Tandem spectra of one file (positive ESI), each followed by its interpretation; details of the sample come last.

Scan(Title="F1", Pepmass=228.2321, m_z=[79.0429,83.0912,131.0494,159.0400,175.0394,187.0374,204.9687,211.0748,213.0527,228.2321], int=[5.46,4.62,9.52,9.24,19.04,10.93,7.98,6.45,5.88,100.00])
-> Best ion formula, uncertain: C14H30NO+. A better scan would help confirm this. Eluted at 9.5 min.

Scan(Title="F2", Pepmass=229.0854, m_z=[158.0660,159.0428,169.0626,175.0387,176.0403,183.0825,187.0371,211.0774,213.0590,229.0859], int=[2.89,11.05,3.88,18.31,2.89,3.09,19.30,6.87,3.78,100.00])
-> Likely formula C14H12O3 ([M+H]+, ion C14H13O3+). Eluted at 9.5 min.

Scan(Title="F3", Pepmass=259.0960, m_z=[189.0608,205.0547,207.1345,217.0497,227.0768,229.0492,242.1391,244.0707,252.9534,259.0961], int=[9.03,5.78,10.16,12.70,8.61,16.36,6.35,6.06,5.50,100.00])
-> Best ion formula, uncertain: C15H15O4+. Eluted at 9.6 min.

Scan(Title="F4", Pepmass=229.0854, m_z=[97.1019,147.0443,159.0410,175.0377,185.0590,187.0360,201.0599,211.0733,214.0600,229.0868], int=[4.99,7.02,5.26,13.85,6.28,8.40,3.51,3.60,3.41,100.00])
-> Ion formula C14H13O3+; adduct and structure open. Eluted at 9.5 min.

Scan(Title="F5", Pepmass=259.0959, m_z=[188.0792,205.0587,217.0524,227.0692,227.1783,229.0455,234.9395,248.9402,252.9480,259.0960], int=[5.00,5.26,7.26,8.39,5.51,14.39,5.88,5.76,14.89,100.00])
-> Ion formula C15H15O4+; adduct and structure open. A better scan would help confirm this. Eluted at 9.5 min.

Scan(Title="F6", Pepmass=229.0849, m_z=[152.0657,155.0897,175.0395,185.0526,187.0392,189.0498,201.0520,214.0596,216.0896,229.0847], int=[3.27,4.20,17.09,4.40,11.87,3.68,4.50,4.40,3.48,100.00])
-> Ion formula C14H13O3+; adduct and structure open. Eluted at 9.5 min.

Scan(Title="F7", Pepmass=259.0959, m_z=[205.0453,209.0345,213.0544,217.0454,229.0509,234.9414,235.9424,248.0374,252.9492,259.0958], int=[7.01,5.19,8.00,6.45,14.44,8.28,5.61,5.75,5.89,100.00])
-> Best ion formula, uncertain: C15H15O4+. Eluted at 9.5 min.

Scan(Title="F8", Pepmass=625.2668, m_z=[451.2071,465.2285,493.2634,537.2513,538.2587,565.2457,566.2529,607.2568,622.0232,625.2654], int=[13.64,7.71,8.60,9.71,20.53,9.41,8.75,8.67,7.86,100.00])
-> Best ion formula, uncertain: C35H37N4O7+. (p = 0.58). Eluted at 9.5 min.
Annotated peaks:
  625.2654 = C35H37N4O7+ (precursor)
  607.2568 = C35H35N4O6+ loss of H2O
  565.2457 = C33H33N4O5+ loss of C2H4O2
  537.2513 = C32H33N4O4+ loss of C3H4O3
  493.2634 = C31H33N4O2+

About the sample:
Source: Citrus sinensis
Instrument: maXis 4G
Study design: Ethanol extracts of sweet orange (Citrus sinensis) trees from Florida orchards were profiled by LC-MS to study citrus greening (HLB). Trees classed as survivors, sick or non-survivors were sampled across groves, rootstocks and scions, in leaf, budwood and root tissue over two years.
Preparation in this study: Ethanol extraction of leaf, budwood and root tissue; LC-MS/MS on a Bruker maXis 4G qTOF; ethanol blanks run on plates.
Strain: Ruby Red scion
Material: Budwood
Extract: ethanol
Genotype: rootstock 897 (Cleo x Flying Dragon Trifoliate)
Disease rating: 4.5
Setting: orchard grove
Health: Sick
Dataset: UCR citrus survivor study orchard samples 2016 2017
